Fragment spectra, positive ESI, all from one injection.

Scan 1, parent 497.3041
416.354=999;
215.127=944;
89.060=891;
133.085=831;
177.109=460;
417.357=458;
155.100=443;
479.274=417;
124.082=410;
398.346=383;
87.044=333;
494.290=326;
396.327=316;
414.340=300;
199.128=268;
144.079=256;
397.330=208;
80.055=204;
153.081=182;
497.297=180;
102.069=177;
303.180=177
Fragments with one fitting formula: 89.060 C4H9O2+, 87.044 C4H7O2+. Possible markers: 89.060 (polyethylene glycol unit). Eluted at 3.9 min.

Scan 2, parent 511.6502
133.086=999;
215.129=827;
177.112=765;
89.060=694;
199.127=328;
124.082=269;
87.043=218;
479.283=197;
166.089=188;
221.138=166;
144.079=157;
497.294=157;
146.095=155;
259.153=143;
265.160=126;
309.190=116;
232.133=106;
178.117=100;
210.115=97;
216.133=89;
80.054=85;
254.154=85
Fragments with one fitting formula: 89.060 C4H9O2+, 87.043 C4H7O2+. Possible markers: 89.060 (polyethylene glycol unit). Eluted at 3.9 min.

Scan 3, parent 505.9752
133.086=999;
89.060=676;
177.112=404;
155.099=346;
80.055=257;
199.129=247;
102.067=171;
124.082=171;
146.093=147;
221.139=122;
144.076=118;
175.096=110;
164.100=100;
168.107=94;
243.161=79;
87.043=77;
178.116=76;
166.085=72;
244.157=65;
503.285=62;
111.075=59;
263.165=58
Fragments with one fitting formula: 144.076 C5H10N3O2+, 89.060 C4H9O2+, 87.043 C4H7O2+. Possible markers: 89.060 (polyethylene glycol unit). Eluted at 3.9 min.

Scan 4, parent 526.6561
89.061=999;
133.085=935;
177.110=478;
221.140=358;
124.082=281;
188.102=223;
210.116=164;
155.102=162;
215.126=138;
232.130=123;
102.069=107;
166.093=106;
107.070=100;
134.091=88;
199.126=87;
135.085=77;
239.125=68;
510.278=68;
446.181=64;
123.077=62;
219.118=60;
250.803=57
Fragments with one fitting formula: 107.070 C4H11O3+, 89.061 C4H9O2+. Possible markers: 89.061 (polyethylene glycol unit). Eluted at 3.9 min.

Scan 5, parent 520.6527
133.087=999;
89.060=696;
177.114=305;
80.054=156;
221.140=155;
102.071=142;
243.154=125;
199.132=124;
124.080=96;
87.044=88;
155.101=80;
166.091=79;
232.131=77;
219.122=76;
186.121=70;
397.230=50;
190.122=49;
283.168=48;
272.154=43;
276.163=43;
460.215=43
Fragments with one fitting formula: 133.087 C6H13O3+, 89.060 C4H9O2+, 87.044 C4H7O2+. Possible markers: 133.087 (polyethylene glycol unit), 89.060 (polyethylene glycol unit). Eluted at 3.9 min.

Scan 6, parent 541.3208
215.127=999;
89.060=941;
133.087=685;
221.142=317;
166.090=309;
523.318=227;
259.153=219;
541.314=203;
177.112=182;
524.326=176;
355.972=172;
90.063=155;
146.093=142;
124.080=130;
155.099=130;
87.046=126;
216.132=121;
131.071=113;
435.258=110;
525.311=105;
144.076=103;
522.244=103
Composition C25H49O12+; not identified further. A better scan would help confirm this. Eluted at 3.9 min.

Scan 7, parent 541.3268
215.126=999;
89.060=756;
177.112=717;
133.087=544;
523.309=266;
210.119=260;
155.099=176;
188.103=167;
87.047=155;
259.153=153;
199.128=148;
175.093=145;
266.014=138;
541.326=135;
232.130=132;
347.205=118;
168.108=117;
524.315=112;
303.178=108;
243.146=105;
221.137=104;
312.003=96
Fragments with one fitting formula: 133.087 C6H13O3+, 89.060 C4H9O2+. Possible markers: 133.087 (polyethylene glycol unit), 89.060 (polyethylene glycol unit). Eluted at 3.9 min.

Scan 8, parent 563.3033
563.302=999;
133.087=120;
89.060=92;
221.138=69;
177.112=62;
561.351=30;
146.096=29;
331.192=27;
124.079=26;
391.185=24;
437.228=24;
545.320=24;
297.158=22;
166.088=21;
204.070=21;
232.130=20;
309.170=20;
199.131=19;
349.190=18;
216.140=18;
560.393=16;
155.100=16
Composition C25H48NaO12+; not identified further. This ion alone may not settle the call. Eluted at 3.9 min.

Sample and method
Organism: Homo sapiens
Instrument: maXis impact HD
Material: stool (fecal swab)
Extract: 90% ethanol-water
Method: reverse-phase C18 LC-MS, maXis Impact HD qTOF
Project: American Gut Phase 1 - Metabolomics
Accession: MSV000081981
